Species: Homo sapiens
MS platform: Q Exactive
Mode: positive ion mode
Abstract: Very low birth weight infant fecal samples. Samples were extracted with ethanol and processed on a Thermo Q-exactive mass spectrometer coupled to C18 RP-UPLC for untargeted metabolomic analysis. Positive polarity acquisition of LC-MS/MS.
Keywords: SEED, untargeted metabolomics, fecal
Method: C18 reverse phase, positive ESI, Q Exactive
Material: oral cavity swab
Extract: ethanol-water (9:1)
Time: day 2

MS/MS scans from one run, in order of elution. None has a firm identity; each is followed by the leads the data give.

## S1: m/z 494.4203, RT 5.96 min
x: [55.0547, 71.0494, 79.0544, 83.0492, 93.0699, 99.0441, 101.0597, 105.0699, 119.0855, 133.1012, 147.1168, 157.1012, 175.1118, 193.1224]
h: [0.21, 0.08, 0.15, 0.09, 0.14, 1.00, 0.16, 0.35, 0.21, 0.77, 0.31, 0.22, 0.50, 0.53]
ion: ["C4H7+", "C4H7O+", "C6H7+", "C5H7O+", "C7H9+", "C5H7O2+", "C5H9O2+", "C8H9+", "C9H11+", null, "C11H15+", "C12H13+", "C12H15O+", "C12H17O2+"]
Annotation: C30H56NO4+; most likely C30H52O4 as [M+NH4]+. No structure assigned. (p = 0.81)

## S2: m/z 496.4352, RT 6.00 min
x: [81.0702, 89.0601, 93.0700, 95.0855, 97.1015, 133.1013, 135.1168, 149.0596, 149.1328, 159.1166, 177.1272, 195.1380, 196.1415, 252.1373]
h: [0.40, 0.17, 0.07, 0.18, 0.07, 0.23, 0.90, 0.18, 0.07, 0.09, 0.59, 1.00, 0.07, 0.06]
ion: ["C6H9+", null, "C7H9+", "C7H11+", "C7H13+", null, "C10H15+", "C9H9O2+", "C11H17+", "C12H15+", "C12H17O+", "C12H19O2+", null, null]
Annotation: Ion formula probably C30H58NO4+. (p = 0.53)

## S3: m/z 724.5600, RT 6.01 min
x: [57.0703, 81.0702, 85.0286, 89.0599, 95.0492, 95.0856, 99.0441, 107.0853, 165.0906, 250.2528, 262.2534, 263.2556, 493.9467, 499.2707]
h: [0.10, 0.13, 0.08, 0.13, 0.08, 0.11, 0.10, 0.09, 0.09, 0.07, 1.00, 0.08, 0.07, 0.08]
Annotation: Fragments with one fitting formula: 107.0853 C8H11+, 95.0856 C7H11+, 89.0599 C4H9O2+, 85.0286 C4H5O2+, 81.0702 C6H9+, 57.0703 C4H9+. Formula: undetermined. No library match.

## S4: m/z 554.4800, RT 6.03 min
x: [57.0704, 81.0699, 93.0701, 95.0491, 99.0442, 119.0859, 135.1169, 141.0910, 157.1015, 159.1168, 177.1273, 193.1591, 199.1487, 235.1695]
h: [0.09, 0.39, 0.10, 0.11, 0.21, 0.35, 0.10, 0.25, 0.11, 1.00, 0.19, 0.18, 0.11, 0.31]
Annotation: Candidate ion formulas, none certain: C33H64NO5+, score 0.50. If right, neutral C33H60O5, [M+NH4]+. If C33H64NO5+: assigned ions: 235.1695 C15H23O2+, 199.1487 C15H19+, 193.1591 C13H21O+, 177.1273 C12H17O+, 159.1168 C12H15+, 157.1015 C12H13+, 141.0910 C8H13O2+, 135.1169 C10H15+, 119.0859 C9H11+, 99.0442 C5H7O2+, 95.0491 C6H7O+, 93.0701 C7H9+, 81.0699 C6H9+, 57.0704 C4H9+. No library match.

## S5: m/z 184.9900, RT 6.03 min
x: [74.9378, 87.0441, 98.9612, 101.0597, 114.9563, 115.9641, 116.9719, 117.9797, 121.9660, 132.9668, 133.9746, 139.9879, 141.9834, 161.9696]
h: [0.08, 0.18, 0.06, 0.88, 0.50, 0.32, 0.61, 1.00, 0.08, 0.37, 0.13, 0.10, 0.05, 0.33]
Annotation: Likely inorganic or metal-containing ion. (p = 0.80)

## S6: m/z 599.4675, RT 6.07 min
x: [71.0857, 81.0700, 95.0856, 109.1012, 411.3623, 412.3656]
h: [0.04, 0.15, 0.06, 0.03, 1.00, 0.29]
ion: [null, "C6H9+", "C7H11+", null, "C29H47O+", null]
Annotation: C38H63O5+; most likely C38H62O5 as [M+H]+. No structure assigned. Class: Steroids and steroid derivatives. (p = 0.79).
Possible structures for C38H62O5 [M+H]+ (probability): CCC(CCC(C)C1CCC2C3C(=O)C=C4CC(OC(=O)CCCCCCCC(=O)O)CCC4(C)C3CCC12C)C(C)C (in silico) 0.13 | CCCCCCCCCCCCC=CC12C(=O)OC3(C)OC4(C)OC(=O)C(=CC1CCCCCCCCCCCC)C4C32 0.06 | other 0.81

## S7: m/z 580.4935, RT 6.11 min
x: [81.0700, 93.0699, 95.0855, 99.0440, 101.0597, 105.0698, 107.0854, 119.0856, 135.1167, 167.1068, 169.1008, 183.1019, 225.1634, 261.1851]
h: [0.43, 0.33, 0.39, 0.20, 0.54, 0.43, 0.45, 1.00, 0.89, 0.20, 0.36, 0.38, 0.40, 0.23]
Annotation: Candidate ion formulas, none certain: C35H66NO5+, score 0.80. If right, neutral C35H62O5, [M+NH4]+. If C35H66NO5+: assigned ions: 261.1851 C17H25O2+, 225.1634 C17H21+, 183.1019 C10H15O3+, 169.1008 C13H13+, 167.1068 C10H15O2+, 135.1167 C10H15+, 119.0856 C9H11+, 107.0854 C8H11+, 105.0698 C8H9+, 101.0597 C5H9O2+, 99.0440 C5H7O2+, 95.0855 C7H11+, 93.0699 C7H9+, 81.0700 C6H9+. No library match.

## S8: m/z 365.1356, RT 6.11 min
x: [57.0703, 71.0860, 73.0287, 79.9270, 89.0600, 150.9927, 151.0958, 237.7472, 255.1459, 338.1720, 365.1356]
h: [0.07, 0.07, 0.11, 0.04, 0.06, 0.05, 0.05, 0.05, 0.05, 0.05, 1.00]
ion: ["C4H9+", "C5H11+", "C3H5O2+", null, null, null, "C6H15O4+", null, null, null, "precursor"]
Annotation: [M+Na]+ of C20H22O5; best candidate, uncertain: Di(propylene glycol) dibenzoate, CC(COCC(C)OC(=O)c1ccccc1)OC(=O)c1ccccc1. Class: Benzene and substituted derivatives. This ion alone may not settle the call. (p = 0.55)

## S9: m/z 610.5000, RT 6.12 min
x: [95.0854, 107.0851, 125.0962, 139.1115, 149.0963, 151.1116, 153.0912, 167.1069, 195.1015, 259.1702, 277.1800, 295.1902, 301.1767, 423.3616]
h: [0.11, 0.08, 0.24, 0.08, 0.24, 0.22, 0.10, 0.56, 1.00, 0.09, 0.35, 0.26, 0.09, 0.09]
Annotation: Fragments with one fitting formula: 107.0851 C8H11+, 95.0854 C7H11+. Formula: undetermined. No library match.

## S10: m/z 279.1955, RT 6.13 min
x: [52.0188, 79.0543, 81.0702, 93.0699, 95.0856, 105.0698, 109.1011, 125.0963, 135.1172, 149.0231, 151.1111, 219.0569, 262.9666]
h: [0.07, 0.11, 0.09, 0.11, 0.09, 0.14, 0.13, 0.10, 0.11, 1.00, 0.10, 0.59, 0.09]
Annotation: Ion formula probably C17H27O3+. A better scan would help confirm this.

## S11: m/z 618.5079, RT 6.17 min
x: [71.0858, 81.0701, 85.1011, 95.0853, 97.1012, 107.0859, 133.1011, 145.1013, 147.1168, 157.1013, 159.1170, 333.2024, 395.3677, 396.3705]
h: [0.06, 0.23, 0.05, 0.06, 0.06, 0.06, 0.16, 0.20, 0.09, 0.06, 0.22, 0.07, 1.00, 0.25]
ion: ["C5H11+", "C6H9+", "C6H13+", "C7H11+", "C7H13+", "C8H11+", null, "C11H13+", "C11H15+", "C12H13+", "C12H15+", null, "C29H47+", null]
Annotation: C38H68NO5+; most likely C38H64O5 as [M+NH4]+. No structure assigned. (p = 0.73)

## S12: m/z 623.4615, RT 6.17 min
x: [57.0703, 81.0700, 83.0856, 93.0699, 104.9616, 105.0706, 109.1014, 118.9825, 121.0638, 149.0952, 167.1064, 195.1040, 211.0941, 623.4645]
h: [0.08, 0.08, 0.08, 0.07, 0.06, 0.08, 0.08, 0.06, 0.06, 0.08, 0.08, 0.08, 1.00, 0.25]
ion: ["C4H9+", "C6H9+", "C6H11+", "C7H9+", null, "C8H9+", "C8H13+", null, "C8H9O+", "C10H13O+", "C10H15O2+", null, "C9H16NaO4+", "precursor"]
Annotation: Ion formula probably C38H64NaO5+. This ion alone may not settle the call. (p = 0.73)

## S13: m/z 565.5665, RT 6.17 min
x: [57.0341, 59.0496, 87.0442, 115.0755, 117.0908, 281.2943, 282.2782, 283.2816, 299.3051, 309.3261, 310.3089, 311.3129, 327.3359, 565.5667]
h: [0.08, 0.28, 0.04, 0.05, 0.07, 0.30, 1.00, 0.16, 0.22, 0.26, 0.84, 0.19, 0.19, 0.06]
ion: ["C3H5O+", "C3H7O+", "C4H7O2+", "C6H11O2+", "C6H13O2+", "C18H37N2+", "C18H36NO+", null, "C18H39N2O+", "C20H41N2+", "C20H40NO+", null, "C20H43N2O+", "precursor"]
Annotation: [M+H]+ of C36H72N2O2; probably N-[2-(hexadecanoylamino)ethyl]octadecanamide, CCCCCCCCCCCCCCCCCC(=O)NCCNC(=O)CCCCCCCCCCCCCCC or a near isomer. Class: Fatty Acyls. (p = 0.78).
Possible structures for C36H72N2O2 [M+H]+ (probability): N-[2-(hexadecanoylamino)ethyl]octadecanamide, CCCCCCCCCCCCCCCCCC(=O)NCCNC(=O)CCCCCCCCCCCCCCC 0.78 | other 0.22

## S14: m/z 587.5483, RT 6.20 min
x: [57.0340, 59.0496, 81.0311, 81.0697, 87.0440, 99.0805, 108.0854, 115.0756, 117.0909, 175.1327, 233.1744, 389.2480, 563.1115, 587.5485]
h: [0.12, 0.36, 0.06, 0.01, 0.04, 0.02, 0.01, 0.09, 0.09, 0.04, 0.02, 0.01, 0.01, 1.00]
ion: ["C3H5O+", "C3H7O+", "C3H6NaO+", null, "C4H7O2+", "C6H11O+", null, "C6H11O2+", "C6H13O2+", null, null, null, null, "precursor"]
Annotation: [M+Na]+ of C36H72N2O2; probably N-[2-(hexadecanoylamino)ethyl]octadecanamide, CCCCCCCCCCCCCCCCCC(=O)NCCNC(=O)CCCCCCCCCCCCCCC or a near isomer. Class: Fatty Acyls. This ion alone may not settle the call. (p = 0.73)

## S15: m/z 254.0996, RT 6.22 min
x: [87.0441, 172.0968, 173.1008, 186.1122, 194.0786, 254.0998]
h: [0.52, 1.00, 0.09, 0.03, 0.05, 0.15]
ion: ["C4H7O2+", "C8H14NO3+", null, null, "C8H13NNaO3+", "precursor"]
Annotation: [M+Na]+ of C10H17NO5; best candidate, uncertain: 2-[acetyl(2-acetyloxyethyl)amino]ethyl acetate, CC(=O)OCCN(CCOC(C)=O)C(C)=O. Class: Carboxylic acids and derivatives. (p = 0.65).
Possible structures for C10H17NO5 [M+Na]+ (probability): 2-[acetyl(2-acetyloxyethyl)amino]ethyl acetate, CC(=O)OCCN(CCOC(C)=O)C(C)=O 0.65 | other 0.35

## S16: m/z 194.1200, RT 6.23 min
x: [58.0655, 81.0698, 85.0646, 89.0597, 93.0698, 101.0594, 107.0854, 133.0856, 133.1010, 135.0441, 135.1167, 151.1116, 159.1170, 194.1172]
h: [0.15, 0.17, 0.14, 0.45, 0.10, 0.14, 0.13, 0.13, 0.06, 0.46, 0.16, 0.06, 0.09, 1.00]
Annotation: Fragments with one fitting formula: 89.0597 C4H9O2+, 58.0655 C3H8N+. Commonly read as 89.0597 (polyethylene glycol unit), though other structures fit. Formula: undetermined. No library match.

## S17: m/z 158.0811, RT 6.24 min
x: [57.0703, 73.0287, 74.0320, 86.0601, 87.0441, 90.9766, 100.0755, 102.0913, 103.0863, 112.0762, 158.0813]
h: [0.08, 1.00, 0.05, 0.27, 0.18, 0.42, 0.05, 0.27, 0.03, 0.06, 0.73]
ion: ["C4H9+", "C3H5O2+", null, "C4H8NO+", "C4H7O2+", null, "C5H10NO+", "C5H12NO+", null, "C6H10NO+", "precursor"]
Annotation: Ion formula probably C7H12NO3+. (p = 0.81)

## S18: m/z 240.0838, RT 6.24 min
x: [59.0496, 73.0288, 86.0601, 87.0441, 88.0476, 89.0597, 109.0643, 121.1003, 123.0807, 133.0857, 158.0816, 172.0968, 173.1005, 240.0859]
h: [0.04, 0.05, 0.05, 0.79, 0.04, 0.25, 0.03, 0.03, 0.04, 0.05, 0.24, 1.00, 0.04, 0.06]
ion: ["C3H7O+", "C3H5O2+", "C4H8NO+", "C4H7O2+", null, "C4H9O2+", null, null, null, null, "C7H12NO3+", "C8H14NO3+", null, "precursor"]
Annotation: C9H15NNaO5+; most likely C9H15NO5 as [M+Na]+. No structure assigned. This ion alone may not settle the call. (p = 0.74)

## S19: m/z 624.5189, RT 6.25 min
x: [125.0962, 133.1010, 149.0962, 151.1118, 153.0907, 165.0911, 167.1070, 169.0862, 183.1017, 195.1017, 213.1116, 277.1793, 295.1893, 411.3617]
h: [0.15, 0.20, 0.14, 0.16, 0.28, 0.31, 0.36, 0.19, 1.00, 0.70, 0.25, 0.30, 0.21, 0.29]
ion: [null, null, "C10H13O+", "C10H15O+", "C9H13O2+", "C10H13O2+", "C10H15O2+", "C9H13O3+", "C10H15O3+", "C11H15O3+", "C11H17O4+", "C17H25O3+", "C17H27O4+", null]
Annotation: Ion formula probably C37H70NO6+. (p = 0.52)

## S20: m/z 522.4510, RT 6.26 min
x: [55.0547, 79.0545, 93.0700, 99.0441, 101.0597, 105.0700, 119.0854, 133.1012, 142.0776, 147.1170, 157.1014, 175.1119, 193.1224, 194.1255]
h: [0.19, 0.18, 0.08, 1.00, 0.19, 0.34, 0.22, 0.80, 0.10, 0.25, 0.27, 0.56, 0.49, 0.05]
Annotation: Candidate ion formulas, none certain: C32H60NO4+, score 0.80. If C32H60NO4+: peaks explained: 193.1224 C12H17O2+, 175.1119 C12H15O+, 157.1014 C12H13+, 147.1170 C11H15+, 119.0854 C9H11+, 105.0700 C8H9+, 101.0597 C5H9O2+, 99.0441 C5H7O2+, 93.0700 C7H9+, 79.0545 C6H7+, 55.0547 C4H7+. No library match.

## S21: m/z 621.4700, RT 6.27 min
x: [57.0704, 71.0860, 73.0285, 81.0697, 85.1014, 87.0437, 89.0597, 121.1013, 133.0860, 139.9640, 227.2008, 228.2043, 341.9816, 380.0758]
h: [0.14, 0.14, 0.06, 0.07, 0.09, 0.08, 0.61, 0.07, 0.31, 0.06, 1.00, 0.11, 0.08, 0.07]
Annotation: Fragments with one fitting formula: 89.0597 C4H9O2+, 87.0437 C4H7O2+, 85.1014 C6H13+, 81.0697 C6H9+, 73.0285 C3H5O2+, 71.0860 C5H11+, 57.0704 C4H9+. Commonly read as 89.0597 (polyethylene glycol unit), though other structures fit. Candidate ion formulas, none certain: C35H66NaO7+, score 0.28. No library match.

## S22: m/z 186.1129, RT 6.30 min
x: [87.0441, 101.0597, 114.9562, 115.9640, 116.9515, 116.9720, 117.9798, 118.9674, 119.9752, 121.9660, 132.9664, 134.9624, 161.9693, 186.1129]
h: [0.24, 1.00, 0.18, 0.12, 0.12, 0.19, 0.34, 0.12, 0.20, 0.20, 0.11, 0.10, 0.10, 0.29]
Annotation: Ion formula probably C9H16NO3+. Much of the strong signal is not assigned to this ion.

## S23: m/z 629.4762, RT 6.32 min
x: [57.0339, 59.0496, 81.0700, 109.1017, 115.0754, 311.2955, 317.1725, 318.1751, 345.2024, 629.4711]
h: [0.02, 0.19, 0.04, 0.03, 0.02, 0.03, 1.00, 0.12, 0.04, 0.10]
ion: [null, "C3H7O+", null, null, null, null, "C17H26NaO4+", null, null, "precursor"]
Annotation: Ion formula probably C37H66NaO6+.

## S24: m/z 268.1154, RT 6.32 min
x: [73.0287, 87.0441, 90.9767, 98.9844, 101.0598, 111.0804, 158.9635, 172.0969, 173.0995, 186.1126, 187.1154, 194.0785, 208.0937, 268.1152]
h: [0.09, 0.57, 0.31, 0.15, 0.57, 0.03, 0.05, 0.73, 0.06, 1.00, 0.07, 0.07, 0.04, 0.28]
ion: ["C3H5O2+", "C4H7O2+", null, null, "C5H9O2+", null, null, "C8H14NO3+", null, "C9H16NO3+", null, "C8H13NNaO3+", null, "precursor"]
Annotation: C11H19NNaO5+; most likely C11H19NO5 as [M+Na]+. No structure assigned. Class: Carboxylic acids and derivatives. This ion alone may not settle the call. (p = 0.83)

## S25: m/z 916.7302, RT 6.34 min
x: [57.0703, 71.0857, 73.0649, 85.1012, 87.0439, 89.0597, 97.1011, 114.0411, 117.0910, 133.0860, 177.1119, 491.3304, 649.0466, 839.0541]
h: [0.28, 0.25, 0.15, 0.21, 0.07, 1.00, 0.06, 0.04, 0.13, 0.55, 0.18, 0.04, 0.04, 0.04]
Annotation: Fragments with one fitting formula: 97.1011 C7H13+, 89.0597 C4H9O2+, 87.0439 C4H7O2+, 85.1012 C6H13+, 71.0857 C5H11+, 57.0703 C4H9+. Commonly read as 89.0597 (polyethylene glycol unit), though other structures fit. Formula: undetermined. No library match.

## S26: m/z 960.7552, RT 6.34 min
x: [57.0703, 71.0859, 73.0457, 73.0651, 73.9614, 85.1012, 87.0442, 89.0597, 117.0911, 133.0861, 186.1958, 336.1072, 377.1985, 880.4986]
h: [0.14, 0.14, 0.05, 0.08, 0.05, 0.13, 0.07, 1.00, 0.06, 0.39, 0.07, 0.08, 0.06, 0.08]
ion: ["C4H9+", "C5H11+", null, "C4H9O+", null, "C6H13+", "C4H7O2+", "C4H9O2+", "C6H13O2+", null, null, null, null, null]
Annotation: C50H106NO15+; most likely C50H102O15 as [M+NH4]+. No structure assigned. (p = 0.87).
Possible structures for C50H102O15 [M+NH4]+ (probability): CCCCCCCCCCCCCCCCCCCCCCOCCOCCOCCOCCOCCOCCOCCOCCOCCOCCOCCOCCOCCOCCO (in silico) 0.15 | other 0.85

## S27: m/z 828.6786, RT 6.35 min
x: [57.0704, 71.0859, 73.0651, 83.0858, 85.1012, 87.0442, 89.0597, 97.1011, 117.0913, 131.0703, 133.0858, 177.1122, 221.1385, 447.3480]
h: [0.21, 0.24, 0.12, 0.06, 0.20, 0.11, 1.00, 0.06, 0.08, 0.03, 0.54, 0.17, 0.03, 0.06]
ion: ["C4H9+", "C5H11+", "C4H9O+", "C6H11+", "C6H13+", "C4H7O2+", null, "C7H13+", "C6H13O2+", null, null, null, null, "C28H47O4+"]
Annotation: Ion formula probably C44H94NO12+. (p = 0.69).
Possible structures for C44H90O12 [M+NH4]+ (probability): CCCCCCCCCCCCCCCCCCCCCCOCCOCCOCCOCCOCCOCCOCCOCCOCCOCCOCCO (in silico) 0.17 | other 0.83

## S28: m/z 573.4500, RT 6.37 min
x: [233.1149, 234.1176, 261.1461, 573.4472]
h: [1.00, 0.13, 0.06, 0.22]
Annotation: Ion formula probably C36H61O5+. A better scan would help confirm this. Much of the strong signal is not assigned to this ion.

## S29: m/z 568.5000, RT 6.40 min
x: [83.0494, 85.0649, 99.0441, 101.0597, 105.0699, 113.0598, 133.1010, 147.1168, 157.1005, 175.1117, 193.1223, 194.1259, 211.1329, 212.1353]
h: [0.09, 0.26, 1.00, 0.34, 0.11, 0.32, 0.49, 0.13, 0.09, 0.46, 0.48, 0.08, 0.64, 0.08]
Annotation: Fragments with one fitting formula: 147.1168 C11H15+, 105.0699 C8H9+. Formula: undetermined. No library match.
